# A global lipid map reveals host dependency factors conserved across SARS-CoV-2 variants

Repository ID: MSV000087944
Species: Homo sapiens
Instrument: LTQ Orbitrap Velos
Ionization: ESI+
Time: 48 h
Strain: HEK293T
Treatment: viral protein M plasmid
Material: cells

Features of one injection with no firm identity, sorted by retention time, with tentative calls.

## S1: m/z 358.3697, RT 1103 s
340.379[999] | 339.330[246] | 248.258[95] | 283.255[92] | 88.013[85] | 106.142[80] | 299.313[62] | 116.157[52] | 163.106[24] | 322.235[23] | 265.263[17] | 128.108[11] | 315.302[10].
Ion formula probably C22H48NO2+. Some main peaks are unassigned, so the spectrum may be mixed.

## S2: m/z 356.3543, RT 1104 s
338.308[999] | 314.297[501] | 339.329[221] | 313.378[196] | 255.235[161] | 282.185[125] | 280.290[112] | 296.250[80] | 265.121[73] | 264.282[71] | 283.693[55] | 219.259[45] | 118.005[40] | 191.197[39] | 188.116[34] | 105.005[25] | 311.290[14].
Ion formula C22H46NO2+; adduct and structure open. Some main peaks are unassigned, so the spectrum may be mixed.

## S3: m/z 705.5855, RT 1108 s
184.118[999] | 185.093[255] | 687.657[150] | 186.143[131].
Ion formula probably C47H77O4+. A better scan would help confirm this. Some main peaks are unassigned, so the spectrum may be mixed.

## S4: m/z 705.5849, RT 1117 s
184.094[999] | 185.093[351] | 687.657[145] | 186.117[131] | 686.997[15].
Ion formula probably C47H77O4+. A better scan would help confirm this. Some main peaks are unassigned, so the spectrum may be mixed.

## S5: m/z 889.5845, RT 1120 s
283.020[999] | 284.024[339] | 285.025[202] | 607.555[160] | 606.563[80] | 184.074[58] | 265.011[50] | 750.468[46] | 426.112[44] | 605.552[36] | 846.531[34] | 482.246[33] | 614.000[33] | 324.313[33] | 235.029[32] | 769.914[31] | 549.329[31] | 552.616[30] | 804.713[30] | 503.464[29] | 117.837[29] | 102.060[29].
Ion formula probably C47H86O13P+. A better scan would help confirm this.

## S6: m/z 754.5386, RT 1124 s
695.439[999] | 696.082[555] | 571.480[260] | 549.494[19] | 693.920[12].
Ion formula probably C40H78NNaO8P+. Some main peaks are unassigned, so the spectrum may be mixed.

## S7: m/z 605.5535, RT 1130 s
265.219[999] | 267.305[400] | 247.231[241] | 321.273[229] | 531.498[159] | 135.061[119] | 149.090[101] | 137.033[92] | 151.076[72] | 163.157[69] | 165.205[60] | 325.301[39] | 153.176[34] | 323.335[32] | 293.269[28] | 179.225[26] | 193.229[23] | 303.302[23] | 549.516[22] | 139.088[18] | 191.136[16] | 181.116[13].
Ion formula probably C39H73O4+. Some main peaks are unassigned, so the spectrum may be mixed.

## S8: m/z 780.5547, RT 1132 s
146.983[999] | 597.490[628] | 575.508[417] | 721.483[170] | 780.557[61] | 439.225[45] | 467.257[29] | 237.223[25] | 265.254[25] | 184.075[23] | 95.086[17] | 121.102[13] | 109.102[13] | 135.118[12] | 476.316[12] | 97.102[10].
Likely formula C42H80NO8P ([M+Na]+, ion C42H80NNaO8P+). Likely class: Glycerophospholipids.
Fragment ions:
m/z 146.983 C2H5NaO4P+
m/z 439.225 C21H37NaO6P+
m/z 575.508 C37H67O4+
m/z 721.483 C39H71NaO8P+
m/z 780.557 C42H80NNaO8P+ (precursor)
